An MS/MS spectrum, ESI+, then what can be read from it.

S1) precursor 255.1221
71.050 17 C4H7O+ loss of C9H12O4
79.054 12 C6H7+ loss of C7H12O5
81.070 14 C6H9+ loss of C7H10O5
95.085 12 C7H11+ loss of C6H8O5
99.044 15 C5H7O2+ loss of C8H12O3
99.055 12
121.065 14 C8H9O+ loss of C5H10O4
131.049 37 C9H7O+ loss of C4H12O4
137.060 17 C8H9O2+ loss of C5H10O3
151.040 17 C8H7O3+ loss of C5H12O2
151.076 15 C9H11O2+ loss of C4H8O3
163.076 22 C10H11O2+ loss of C3H8O3
166.063 13 C9H10O3+•
167.070 100 C9H11O3+ loss of C4H8O2
181.086 15 C10H13O3+ loss of C3H6O2
181.133 15
219.151 34
223.145 14
232.928 25
237.162 30
250.939 13
255.122 34 C13H19O5+ (precursor)
Result: Tentative composition C13H19O5+. tR 119 s.

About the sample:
Acquired on: Q Exactive
Material: bedding
Run type: medium control
Project: ONR RatStudy
Accession: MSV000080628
